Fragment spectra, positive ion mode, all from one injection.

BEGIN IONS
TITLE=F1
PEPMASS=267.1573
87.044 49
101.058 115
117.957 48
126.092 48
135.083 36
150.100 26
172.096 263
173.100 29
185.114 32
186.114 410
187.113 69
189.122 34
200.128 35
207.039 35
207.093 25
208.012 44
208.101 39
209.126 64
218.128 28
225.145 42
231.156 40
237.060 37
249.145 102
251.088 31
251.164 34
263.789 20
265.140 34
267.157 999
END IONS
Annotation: By mass alone: 87.044 C4H7O2+. Elutes at 585 s.

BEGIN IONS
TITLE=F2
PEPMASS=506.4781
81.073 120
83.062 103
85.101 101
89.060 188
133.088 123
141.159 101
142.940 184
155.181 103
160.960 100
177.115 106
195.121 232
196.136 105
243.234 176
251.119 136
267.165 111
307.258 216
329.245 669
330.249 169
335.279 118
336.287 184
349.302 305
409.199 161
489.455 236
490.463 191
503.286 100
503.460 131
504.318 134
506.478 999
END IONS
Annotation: By mass alone: 89.060 C4H9O2+, 85.101 C6H13+. Often a marker: 89.060 (polyethylene glycol unit); isomers are possible. Elutes at 585 s.

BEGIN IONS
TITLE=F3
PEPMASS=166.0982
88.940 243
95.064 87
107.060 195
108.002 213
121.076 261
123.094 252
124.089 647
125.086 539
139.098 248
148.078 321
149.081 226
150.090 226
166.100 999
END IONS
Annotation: Losses from the precursor: CH3NO to 121.076. By mass alone: 121.076 C7H9N2+, 107.060 C6H7N2+. Elutes at 587 s.

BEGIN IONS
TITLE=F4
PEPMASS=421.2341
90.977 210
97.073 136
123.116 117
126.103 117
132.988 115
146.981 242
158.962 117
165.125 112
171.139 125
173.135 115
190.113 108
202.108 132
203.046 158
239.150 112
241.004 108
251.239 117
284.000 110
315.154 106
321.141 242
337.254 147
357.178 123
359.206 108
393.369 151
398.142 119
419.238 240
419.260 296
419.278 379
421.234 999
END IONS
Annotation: Ion formula probably C18H39NaO7P+. A better scan would help confirm this. Elutes at 588 s.

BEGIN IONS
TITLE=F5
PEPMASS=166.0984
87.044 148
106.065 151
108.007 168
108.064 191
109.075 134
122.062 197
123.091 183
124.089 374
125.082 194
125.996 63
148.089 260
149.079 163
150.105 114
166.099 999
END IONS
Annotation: Ion formula probably C8H12N3O+. A better scan would help confirm this. Elutes at 589 s.

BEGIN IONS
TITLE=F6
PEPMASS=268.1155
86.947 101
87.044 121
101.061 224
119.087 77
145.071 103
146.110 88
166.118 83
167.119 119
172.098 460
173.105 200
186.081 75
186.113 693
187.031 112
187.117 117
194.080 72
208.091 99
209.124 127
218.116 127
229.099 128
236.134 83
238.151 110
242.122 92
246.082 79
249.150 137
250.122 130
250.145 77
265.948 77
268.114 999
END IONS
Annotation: Ion formula probably C11H19NNaO5+. A better scan would help confirm this. Elutes at 591 s.

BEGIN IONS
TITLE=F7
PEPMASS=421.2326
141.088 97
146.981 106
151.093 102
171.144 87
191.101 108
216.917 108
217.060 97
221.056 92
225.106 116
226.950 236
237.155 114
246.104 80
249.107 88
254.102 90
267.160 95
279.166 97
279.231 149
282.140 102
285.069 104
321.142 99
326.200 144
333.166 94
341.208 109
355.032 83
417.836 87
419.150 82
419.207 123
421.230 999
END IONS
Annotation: Ion formula probably C18H39NaO7P+. Elutes at 591 s.

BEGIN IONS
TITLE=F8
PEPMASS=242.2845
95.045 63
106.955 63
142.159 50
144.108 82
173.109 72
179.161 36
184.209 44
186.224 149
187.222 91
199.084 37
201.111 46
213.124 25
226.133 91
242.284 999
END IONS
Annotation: The ion is C16H36N+. Elutes at 593 s.

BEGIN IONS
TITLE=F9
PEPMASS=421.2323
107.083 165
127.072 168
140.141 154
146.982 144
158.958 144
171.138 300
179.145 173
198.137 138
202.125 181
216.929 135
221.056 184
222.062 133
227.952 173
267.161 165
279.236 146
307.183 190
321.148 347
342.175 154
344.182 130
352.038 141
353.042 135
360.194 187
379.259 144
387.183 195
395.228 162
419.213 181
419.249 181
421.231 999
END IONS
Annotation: Ion formula probably C18H39NaO7P+. A better scan would help confirm this. Elutes at 593 s.

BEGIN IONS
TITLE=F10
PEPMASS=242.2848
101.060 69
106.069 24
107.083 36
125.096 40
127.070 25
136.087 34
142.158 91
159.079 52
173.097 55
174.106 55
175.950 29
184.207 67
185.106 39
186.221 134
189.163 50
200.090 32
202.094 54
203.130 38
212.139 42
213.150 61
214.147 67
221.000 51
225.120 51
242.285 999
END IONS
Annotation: The ion is C16H36N+. Elutes at 594 s.

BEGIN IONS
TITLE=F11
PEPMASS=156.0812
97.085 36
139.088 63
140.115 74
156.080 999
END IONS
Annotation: Ion formula probably C11H10N+. A better scan would help confirm this. Elutes at 595 s.

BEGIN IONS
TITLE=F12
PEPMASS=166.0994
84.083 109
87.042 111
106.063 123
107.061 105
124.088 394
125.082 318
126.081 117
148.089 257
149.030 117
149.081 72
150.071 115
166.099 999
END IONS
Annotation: Losses from the precursor: H2O to 148.089, C2H2O to 124.088. Elutes at 595 s.

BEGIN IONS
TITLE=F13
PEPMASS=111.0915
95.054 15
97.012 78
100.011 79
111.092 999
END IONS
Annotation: Ion formula probably C6H11N2+. Elutes at 596 s.

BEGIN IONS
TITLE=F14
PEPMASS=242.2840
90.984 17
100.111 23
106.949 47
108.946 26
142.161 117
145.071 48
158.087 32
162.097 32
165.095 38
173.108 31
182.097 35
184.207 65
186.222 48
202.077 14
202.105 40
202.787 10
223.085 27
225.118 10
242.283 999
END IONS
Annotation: The ion is C16H36N+. Elutes at 596 s.

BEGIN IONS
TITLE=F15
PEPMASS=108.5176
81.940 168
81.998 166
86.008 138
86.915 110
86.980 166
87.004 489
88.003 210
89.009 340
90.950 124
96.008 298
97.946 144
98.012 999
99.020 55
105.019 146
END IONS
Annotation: No annotation. Elutes at 599 s.

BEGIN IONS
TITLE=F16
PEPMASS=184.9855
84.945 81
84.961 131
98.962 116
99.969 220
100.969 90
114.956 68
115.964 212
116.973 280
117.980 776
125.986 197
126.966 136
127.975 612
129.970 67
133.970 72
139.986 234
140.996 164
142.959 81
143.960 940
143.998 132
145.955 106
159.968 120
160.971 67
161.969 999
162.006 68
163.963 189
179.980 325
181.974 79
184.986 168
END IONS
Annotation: Reads as inorganic or metal-containing ion. Confidence 0.80. Elutes at 599 s.

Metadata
Listed for the study as a whole: Homo sapiens, environmental samples
MS platform: maXis
Preparation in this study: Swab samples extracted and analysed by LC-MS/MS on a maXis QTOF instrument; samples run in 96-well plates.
Material: house wall surface
Dataset: Amazon skin and environmental samples
